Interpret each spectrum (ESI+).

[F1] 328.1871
HIGH (over 25%):
110.0718 [C5H8N3+] / 328.1878 [precursor]
MID (5 to 25%):
83.0612 [C4H7N2+] / 84.0816 [C5H10N+] / 95.0610 [C5H7N2+] / 116.0710 [C5H10NO2+] / 156.0770 [C6H10N3O2+] / 178.9793 / 187.1444 [C9H19N2O2+] / 196.9895 / 253.1556 [C13H21N2O3+ (C2H5NO2 lost)] / 304.9411
LOW (up to 5%):
86.0972 [C5H12N+] / 95.0862 [C7H11+] / 112.0875 [C5H10N3+] / 133.0321 / 163.1238 [C10H15N2+] / 203.1181 [C12H15N2O+] / 213.1241 [C10H17N2O3+] / 276.9476 / 282.1820 [C14H24N3O3+ (CH2O2 lost)] / 284.1984 [C14H26N3O3+ (CO2 lost)]
ID: Ion formula probably C15H26N3O5+. Likely class: Carboxylic acids and derivatives. Estimated probability 0.70. It comes off at 1.8 min.

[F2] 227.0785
HIGH (over 25%):
90.9773 / 96.0062 [C2H3NNaO2+] / 182.0577 [C10H9NNaO+ (CH3NO lost)] / 209.0955 / 210.0533 [C11H9NNaO2+ (NH3 lost)] / 227.0805 [precursor]
MID (5 to 25%):
84.0815 [C5H10N+] / 116.0712 [C5H10NO2+] / 121.1017 / 125.0713 [C6H9N2O+] / 135.1171 / 149.0712 [C8H9N2O+ (C3H3NaO lost)] / 149.0961 / 163.0868 [C9H11N2O+ (C2HNaO lost)] / 163.1120 / 167.0701 [C10H10NNa+•] / 167.1057 / 181.0966 / 181.1350 / 191.0827 [C10H11N2O2+ (CHNa lost)] / 209.0779 / 209.1304
ID: Ion formula probably C11H12N2NaO2+. Estimated probability 0.80. It comes off at 1.9 min.

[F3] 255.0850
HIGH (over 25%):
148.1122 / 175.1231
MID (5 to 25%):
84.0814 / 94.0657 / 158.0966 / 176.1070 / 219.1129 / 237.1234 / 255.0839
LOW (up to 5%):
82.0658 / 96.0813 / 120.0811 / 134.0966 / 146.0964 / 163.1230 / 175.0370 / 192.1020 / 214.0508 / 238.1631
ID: Low-mass fragments fit 94.0657 C6H8N+, 84.0814 C5H10N+. Formula: undetermined. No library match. It comes off at 2.0 min.

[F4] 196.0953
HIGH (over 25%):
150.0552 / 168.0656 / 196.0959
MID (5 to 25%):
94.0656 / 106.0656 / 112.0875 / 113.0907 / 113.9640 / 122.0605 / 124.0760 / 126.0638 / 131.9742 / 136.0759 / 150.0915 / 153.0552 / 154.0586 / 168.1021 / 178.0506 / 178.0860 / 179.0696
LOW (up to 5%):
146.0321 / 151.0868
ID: Losses from the precursor: NH3 to 179.0696, H2O to 178.0860. Low-mass fragments fit 151.0868 C8H11N2O+, 136.0759 C8H10NO+, 124.0760 C7H10NO+, 122.0605 C7H8NO+, 94.0656 C6H8N+. Possible markers: 136.0759 (tyrosine immonium). Formula: undetermined. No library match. It comes off at 2.1 min.

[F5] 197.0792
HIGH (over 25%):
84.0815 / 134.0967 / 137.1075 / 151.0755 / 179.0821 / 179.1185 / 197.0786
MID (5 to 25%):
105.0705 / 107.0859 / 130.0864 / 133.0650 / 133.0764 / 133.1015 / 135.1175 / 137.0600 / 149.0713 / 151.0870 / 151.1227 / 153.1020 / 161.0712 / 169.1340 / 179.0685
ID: Losses from the precursor: H2O to 179.0685. Low-mass fragments fit 151.0870 C8H11N2O+, 133.0764 C8H9N2+. Formula: undetermined. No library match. It comes off at 1.9 min.

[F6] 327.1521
HIGH (over 25%):
170.0426 [C5H9NNaO4+] / 214.0688 [C7H13NNaO5+] / 327.1526 [precursor]
MID (5 to 25%):
84.0815 [C5H10N+] / 154.0840 [C6H13NNaO2+] / 168.0634 [C6H11NNaO3+] / 283.1267 [C11H20N2NaO5+ (C2H4O lost)]
LOW (up to 5%):
110.0718 / 116.0709 / 124.0375 / 130.0864 / 163.1234 / 196.0586 / 211.1060 [C8H16N2NaO3+] / 255.1318 [C10H20N2NaO4+ (C3H4O2 lost)] / 309.1426
ID: Likely formula C13H24N2O6 ([M+Na]+, ion C13H24N2NaO6+). Estimated probability 0.72. It comes off at 2.1 min.

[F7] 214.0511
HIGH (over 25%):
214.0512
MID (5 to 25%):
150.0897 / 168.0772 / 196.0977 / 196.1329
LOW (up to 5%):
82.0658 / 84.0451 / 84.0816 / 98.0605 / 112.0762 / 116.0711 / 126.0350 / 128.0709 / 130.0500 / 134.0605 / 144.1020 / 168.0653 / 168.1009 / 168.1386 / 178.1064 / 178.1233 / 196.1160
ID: [M+Na]+ of C7H13NO3S, probably N-acetyl-dl-methionine, CSCCC(NC(C)=O)C(=O)O. It comes off at 2.0 min.

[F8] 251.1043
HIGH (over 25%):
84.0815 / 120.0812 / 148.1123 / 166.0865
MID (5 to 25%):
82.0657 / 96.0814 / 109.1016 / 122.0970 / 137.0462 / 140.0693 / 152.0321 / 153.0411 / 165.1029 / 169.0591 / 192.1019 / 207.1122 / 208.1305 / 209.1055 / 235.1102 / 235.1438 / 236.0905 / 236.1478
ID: Low-mass fragments fit 165.1029 C9H13N2O+, 148.1123 C10H14N+, 122.0970 C8H12N+, 120.0812 C8H10N+, 109.1016 C8H13+, 96.0814 C6H10N+, 84.0815 C5H10N+, 82.0657 C5H8N+. Possible markers: 120.0812 (phenylalanine immonium), 84.0815 (lysine or pipecolate immonium). Formula: undetermined. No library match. It comes off at 1.8 min.

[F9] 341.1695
HIGH (over 25%):
182.0791
MID (5 to 25%):
84.0815 [C5H10N+] / 110.0718 / 116.0712 [C5H10NO2+] / 188.0709 / 249.0715 / 341.1716 [precursor]
LOW (up to 5%):
86.0971 / 130.0867 / 138.0667 / 156.0772 / 166.0610 / 181.0610 / 198.0880 / 277.1173 / 279.1445 / 323.1665
ID: Ion formula probably C16H25N2O6+. This ion alone may not settle the call. Estimated probability 0.53. It comes off at 2.0 min.

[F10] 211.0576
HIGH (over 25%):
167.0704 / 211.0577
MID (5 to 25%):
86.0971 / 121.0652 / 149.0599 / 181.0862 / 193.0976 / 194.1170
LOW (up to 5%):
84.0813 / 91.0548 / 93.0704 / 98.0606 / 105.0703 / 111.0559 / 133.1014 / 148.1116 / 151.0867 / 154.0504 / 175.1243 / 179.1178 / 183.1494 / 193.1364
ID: Low-mass fragments fit 154.0504 C7H8NO3+. Formula: undetermined. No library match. It comes off at 2.1 min.

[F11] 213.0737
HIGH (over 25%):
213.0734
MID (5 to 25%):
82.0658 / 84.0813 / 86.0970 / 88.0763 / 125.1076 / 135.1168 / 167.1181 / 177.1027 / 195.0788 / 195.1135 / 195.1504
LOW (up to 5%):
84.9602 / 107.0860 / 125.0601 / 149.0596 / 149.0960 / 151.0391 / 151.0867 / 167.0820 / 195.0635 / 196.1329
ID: Losses from the precursor: H2O to 195.0635. Low-mass fragments fit 167.0820 C8H11N2O2+, 82.0658 C5H8N+. Formula: undetermined. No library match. It comes off at 1.8 min.

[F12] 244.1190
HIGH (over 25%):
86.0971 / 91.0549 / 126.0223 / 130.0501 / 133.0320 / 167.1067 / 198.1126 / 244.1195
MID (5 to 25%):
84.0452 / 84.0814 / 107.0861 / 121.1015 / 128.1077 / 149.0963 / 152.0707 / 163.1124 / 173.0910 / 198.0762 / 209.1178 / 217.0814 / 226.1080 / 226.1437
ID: Low-mass fragments fit 130.0501 C5H8NO3+, 128.1077 C7H14NO+, 107.0861 C8H11+, 91.0549 C7H7+, 86.0971 C5H12N+, 84.0814 C5H10N+, 84.0452 C4H6NO+. Possible markers: 91.0549 (benzyl or tropylium), 86.0971 (leucine or isoleucine immonium), 84.0814 (lysine or pipecolate immonium). Formula: undetermined. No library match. It comes off at 2.1 min.

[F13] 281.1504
HIGH (over 25%):
123.0794 / 253.1549 [C13H21N2O3+ (CO lost)] / 281.1499 [precursor]
MID (5 to 25%):
84.0815 [C5H10N+] / 110.0719 / 122.0716 / 136.1120 [C9H14N+] / 178.1342 / 213.0121
LOW (up to 5%):
83.0862 / 86.0971 / 95.0863 / 97.1016 / 123.0555 / 124.1122 [C8H14N+] / 136.0622 / 152.1073 [C9H14NO+] / 162.0412 / 165.0771 / 192.0654 / 263.0980 / 263.1407
ID: Tentatively 2-(5-aminopentanoylamino)-3-(4-hydroxyphenyl)propanoic acid, NCCCCC(=O)NC(Cc1ccc(O)cc1)C(=O)O (C14H20N2O4, [M+H]+). A better scan would help confirm this. Estimated probability 0.50. It comes off at 1.7 min.
Chance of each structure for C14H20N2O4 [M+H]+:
2-(5-aminopentanoylamino)-3-(4-hydroxyphenyl)propanoic acid, NCCCCC(=O)NC(Cc1ccc(O)cc1)C(=O)O 0.50
something else 0.50

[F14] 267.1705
HIGH (over 25%):
137.0599 [C8H9O2+] / 250.1439 [C14H20NO3+ (NH3 lost)] / 267.1705 [precursor]
MID (5 to 25%):
112.0873 / 120.0812 [C8H10N+] / 166.0864 [C9H12NO2+] / 179.0705 [C10H11O3+ (C4H12N2 lost)] / 179.1157 / 221.1289 [C12H17N2O2+ (C2H6O lost)] / 237.1211
LOW (up to 5%):
84.0814 / 89.1079 / 96.0451 / 114.0919 / 180.1006 / 193.0175 / 249.1236
ID: [M+H]+ of C14H22N2O3, probably COc1cc(CCC(=O)NCCCCN)ccc1O. Likely class: Phenols. Estimated probability 0.71. It comes off at 2.1 min.
Chance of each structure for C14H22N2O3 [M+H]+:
COc1cc(CCC(=O)NCCCCN)ccc1O 0.71
something else 0.29

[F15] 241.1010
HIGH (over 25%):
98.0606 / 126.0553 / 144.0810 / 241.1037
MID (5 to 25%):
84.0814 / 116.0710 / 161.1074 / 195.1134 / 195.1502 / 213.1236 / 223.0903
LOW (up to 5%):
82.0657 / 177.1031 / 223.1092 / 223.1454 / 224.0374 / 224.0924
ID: Ranked ion formulas (unconfirmed): C11H17N2O2S+ 0.86. If right, neutral C11H16N2O2S, [M+H]+. Under C11H17N2O2S+: fragment formulas: 223.0903 C11H15N2OS+, 195.1134 C10H15N2O2+, 161.1074 C10H13N2+, 144.0810 C10H10N+, 126.0553 C6H8NO2+, 116.0710 C5H10NO2+, 98.0606 C5H8NO+, 84.0814 C5H10N+. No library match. It comes off at 2.0 min.

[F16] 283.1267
HIGH (over 25%):
152.0320 [C5H7NNaO3+] / 154.0840 [C6H13NNaO2+] / 265.1167 [C11H18N2NaO4+ (H2O lost)] / 283.1278 [precursor]
MID (5 to 25%):
170.0425 [C5H9NNaO4+] / 203.1180 / 238.1052 [C10H17NNaO4+ (CH3NO lost)] / 247.1058
LOW (up to 5%):
81.0702 / 84.0815 [C5H10N+] / 86.0965 / 116.0707 / 136.0623 / 140.0703 / 152.0703 / 153.0158 [C5H6NaO4+] / 184.0581 [C6H11NNaO4+ (C5H9NO lost)] / 196.1162 / 211.1455 / 237.1243 / 265.1559 / 266.1023
ID: Ion formula probably C11H20N2NaO5+. A better scan would help confirm this. Estimated probability 0.77. It comes off at 2.1 min.

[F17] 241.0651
HIGH (over 25%):
144.0810 [C10H10N+ (H3NO3S lost)]
MID (5 to 25%):
98.0606 [C5H8NO+] / 161.1075 [C10H13N2+ (SO3 lost)]
LOW (up to 5%):
126.0552 [C6H8NO2+] / 224.0378
ID: [M+H]+ of C10H12N2O3S, probably 2-(1H-indol-3-yl)ethylsulfamic acid, O=S(=O)(O)NCCc1c[nH]c2ccccc12. Estimated probability 0.74. It comes off at 1.9 min.
Chance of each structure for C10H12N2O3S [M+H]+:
2-(1H-indol-3-yl)ethylsulfamic acid, O=S(=O)(O)NCCc1c[nH]c2ccccc12 0.74
something else 0.26

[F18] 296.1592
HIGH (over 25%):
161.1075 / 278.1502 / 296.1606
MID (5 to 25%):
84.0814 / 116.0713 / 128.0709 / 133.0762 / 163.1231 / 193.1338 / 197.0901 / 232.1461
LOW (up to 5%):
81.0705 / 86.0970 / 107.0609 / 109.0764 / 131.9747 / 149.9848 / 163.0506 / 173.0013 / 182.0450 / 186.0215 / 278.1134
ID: Losses from the precursor: H2O to 278.1502. Ranked ion formulas (unconfirmed): C14H22N3O4+ 0.72. If right, neutral C14H21N3O4, [M+H]+. Under C14H22N3O4+: main product ions: 278.1502 C14H20N3O3+, 193.1338 C11H17N2O+, 163.1231 C10H15N2+, 161.1075 C10H13N2+, 133.0762 C8H9N2+, 128.0709 C6H10NO2+, 116.0713 C5H10NO2+, 109.0764 C6H9N2+, 107.0609 C6H7N2+, 86.0970 C5H12N+, 84.0814 C5H10N+. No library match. It comes off at 2.0 min.

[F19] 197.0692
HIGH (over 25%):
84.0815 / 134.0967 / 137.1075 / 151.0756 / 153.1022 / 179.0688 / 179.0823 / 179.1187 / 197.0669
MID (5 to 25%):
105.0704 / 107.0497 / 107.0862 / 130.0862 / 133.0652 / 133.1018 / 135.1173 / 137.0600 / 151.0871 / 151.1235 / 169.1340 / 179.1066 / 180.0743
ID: The ion is C10H10N2NaO+. This ion alone may not settle the call. It comes off at 1.8 min.

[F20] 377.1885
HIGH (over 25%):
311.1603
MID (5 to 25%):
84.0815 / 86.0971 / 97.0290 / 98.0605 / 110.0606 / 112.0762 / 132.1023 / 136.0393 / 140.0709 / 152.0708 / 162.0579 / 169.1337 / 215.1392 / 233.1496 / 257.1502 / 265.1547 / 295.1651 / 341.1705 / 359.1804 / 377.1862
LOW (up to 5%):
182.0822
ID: Low-mass fragments fit 140.0709 C7H10NO2+, 132.1023 C6H14NO2+, 112.0762 C6H10NO+, 110.0606 C6H8NO+, 98.0605 C5H8NO+, 97.0290 C5H5O2+, 86.0971 C5H12N+, 84.0815 C5H10N+. Formula: undetermined. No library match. It comes off at 1.8 min.

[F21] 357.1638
HIGH (over 25%):
84.0814 [C5H10N+] / 200.0532 [C6H11NNaO5+] / 244.0792 [C8H15NNaO6+] / 357.1628 [precursor]
MID (5 to 25%):
86.0971 [C5H12N+] / 116.0712 [C5H10NO2+] / 129.1026 [C6H13N2O+] / 130.0865 [C6H12NO2+] / 147.0766 [C5H11N2O3+] / 154.0838 [C6H13NNaO2+] / 198.0739 [C7H13NNaO4+] / 211.1068 [C8H16N2NaO3+] / 228.1020 / 244.1295 / 247.1441 / 263.1386 [C14H19N2O3+ (H7NaO4 lost)] / 293.1499 / 309.1444 / 313.1375 [C12H22N2NaO6+ (C2H4O lost)] / 339.1582
LOW (up to 5%):
209.0913 / 211.1446 [C11H19N2O2+]
ID: Likely formula C14H26N2O7 ([M+Na]+, ion C14H26N2NaO7+). Likely class: Carboxylic acids and derivatives. This ion alone may not settle the call. Estimated probability 0.89. It comes off at 2.1 min.

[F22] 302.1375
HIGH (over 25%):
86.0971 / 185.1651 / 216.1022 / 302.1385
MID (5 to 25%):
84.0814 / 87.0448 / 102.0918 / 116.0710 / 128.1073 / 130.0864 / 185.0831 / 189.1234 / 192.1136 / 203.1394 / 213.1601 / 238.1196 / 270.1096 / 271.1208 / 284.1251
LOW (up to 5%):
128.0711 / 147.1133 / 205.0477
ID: Low-mass fragments fit 147.1133 C6H15N2O2+, 128.1073 C7H14NO+, 116.0710 C5H10NO2+, 102.0918 C5H12NO+, 87.0448 C4H7O2+, 86.0971 C5H12N+, 84.0814 C5H10N+. Possible markers: 86.0971 (leucine or isoleucine immonium). Formula: undetermined. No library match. It comes off at 2.1 min.

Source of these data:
Source: Mus musculus
Instrument: Q Exactive
Study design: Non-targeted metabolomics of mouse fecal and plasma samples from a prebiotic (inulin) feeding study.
Preparation in this study: Extraction with Phree phospholipid removal kit; LC-MS/MS on Q Exactive.
Treatment: inulin prebiotic
Material: feces
Extract: Phree phospholipid removal kit
Data set: Plasma and Fecal Samples
Keywords: metabolomics, plasma
